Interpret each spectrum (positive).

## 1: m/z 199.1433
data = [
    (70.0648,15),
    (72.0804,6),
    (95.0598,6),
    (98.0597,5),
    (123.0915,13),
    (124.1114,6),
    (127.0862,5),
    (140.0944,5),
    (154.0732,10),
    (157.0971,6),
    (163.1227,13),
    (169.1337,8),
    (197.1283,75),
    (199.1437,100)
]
Likely formula C10H18N2O2 ([M+H]+, ion C10H19N2O2+). Elutes at 1.8 min.

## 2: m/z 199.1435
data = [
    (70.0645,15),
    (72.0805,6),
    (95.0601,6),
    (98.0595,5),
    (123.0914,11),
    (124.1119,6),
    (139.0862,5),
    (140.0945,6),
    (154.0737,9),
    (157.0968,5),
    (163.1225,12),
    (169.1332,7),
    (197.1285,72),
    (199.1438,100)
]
Likely formula C10H18N2O2 ([M+H]+, ion C10H19N2O2+). Elutes at 1.8 min.

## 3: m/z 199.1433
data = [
    (70.0648,4,"C4H8N+"),
    (95.0601,9,"C5H7N2+"),
    (96.0813,4,"C6H10N+"),
    (123.0916,15,"C7H11N2+"),
    (127.0869,5,"C6H11N2O+"),
    (131.0809,4,"C5H11N2O2+"),
    (139.0862,6,"C7H11N2O+"),
    (140.0942,9),
    (148.0995,4,"C9H12N2+•"),
    (157.0971,7,"C7H13N2O2+"),
    (163.1235,18,"C10H15N2+"),
    (165.1396,4),
    (197.1289,21),
    (199.1440,100,"C10H19N2O2+ precursor")
]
Likely formula C10H18N2O2 ([M+H]+, ion C10H19N2O2+). Estimated probability 0.82. Elutes at 2.0 min.
Candidates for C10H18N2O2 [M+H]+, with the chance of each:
- Cc1c(C(C)C)n(O)c(C(C)C)[n+]1[O-], p=6%
- CC1CC(=NO)C(C(C)C)CC1=NO, p=4%
- none of these, p=90%

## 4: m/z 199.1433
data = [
    (70.0646,5,"C4H8N+"),
    (95.0604,8,"C5H7N2+"),
    (96.0803,4,"C6H10N+"),
    (123.0914,16,"C7H11N2+"),
    (127.0859,5,"C6H11N2O+"),
    (131.0818,4,"C5H11N2O2+"),
    (139.0864,7,"C7H11N2O+"),
    (140.0938,9),
    (148.0988,4,"C9H12N2+•"),
    (157.0970,8,"C7H13N2O2+"),
    (163.1230,16,"C10H15N2+"),
    (165.1392,4),
    (197.1283,20),
    (199.1442,100,"C10H19N2O2+ precursor")
]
Ion formula probably C10H19N2O2+. Estimated probability 0.76. Elutes at 2.0 min.

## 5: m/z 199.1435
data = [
    (94.0648,5,"C6H8N+"),
    (95.0599,9,"C5H7N2+"),
    (96.0810,5,"C6H10N+"),
    (123.0912,21,"C7H11N2+"),
    (127.0867,7,"C6H11N2O+"),
    (131.0806,5,"C5H11N2O2+"),
    (137.1067,5,"C8H13N2+"),
    (139.0862,6,"C7H11N2O+"),
    (140.0940,9),
    (157.0970,7,"C7H13N2O2+"),
    (163.1230,16,"C10H15N2+"),
    (165.1376,5),
    (197.1284,19),
    (199.1440,100,"C10H19N2O2+ precursor")
]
Likely formula C10H18N2O2 ([M+H]+, ion C10H19N2O2+). Estimated probability 0.82. Elutes at 2.0 min.
Candidates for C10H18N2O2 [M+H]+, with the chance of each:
- Cc1c(C(C)C)n(O)c(C(C)C)[n+]1[O-], p=6%
- CC1CC(=NO)C(C(C)C)CC1=NO, p=4%
- none of these, p=90%

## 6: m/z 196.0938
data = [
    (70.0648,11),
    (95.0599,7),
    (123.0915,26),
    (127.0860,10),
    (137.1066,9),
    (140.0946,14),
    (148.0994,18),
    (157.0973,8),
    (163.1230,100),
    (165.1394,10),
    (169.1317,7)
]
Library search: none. No confident formula. By mass alone: 123.0915 C7H11N2+, 70.0648 C4H8N+. Elutes at 2.0 min.

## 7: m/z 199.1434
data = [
    (95.0601,9,"C5H7N2+"),
    (96.0803,4,"C6H10N+"),
    (123.0914,18,"C7H11N2+"),
    (127.0865,6,"C6H11N2O+"),
    (131.0806,5,"C5H11N2O2+"),
    (137.1071,4,"C8H13N2+"),
    (139.0865,7,"C7H11N2O+"),
    (140.0943,8),
    (148.0990,5,"C9H12N2+•"),
    (157.0971,7,"C7H13N2O2+"),
    (163.1230,16,"C10H15N2+"),
    (165.1383,5),
    (197.1279,12),
    (199.1439,100,"C10H19N2O2+ precursor")
]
Ion formula probably C10H19N2O2+. Estimated probability 0.76. Elutes at 2.2 min.

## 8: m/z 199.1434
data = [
    (95.0600,10,"C5H7N2+"),
    (96.0804,4,"C6H10N+"),
    (123.0914,17,"C7H11N2+"),
    (127.0868,6,"C6H11N2O+"),
    (131.0810,4,"C5H11N2O2+"),
    (137.1074,4,"C8H13N2+"),
    (139.0863,7,"C7H11N2O+"),
    (140.0937,8),
    (148.0989,4,"C9H12N2+•"),
    (157.0969,7,"C7H13N2O2+"),
    (163.1232,16,"C10H15N2+"),
    (165.1383,4),
    (197.1281,9),
    (199.1441,100,"C10H19N2O2+ precursor")
]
Ion formula probably C10H19N2O2+. Estimated probability 0.76. Elutes at 2.2 min.

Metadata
Sample origin: Burkholderia cenocepacia
Instrument: impact II
Extract: ethyl acetate
Method: positive mode, impact II
Medium: M9 minimal medium
Strain: K56-2
Genotype: wild type
Dataset: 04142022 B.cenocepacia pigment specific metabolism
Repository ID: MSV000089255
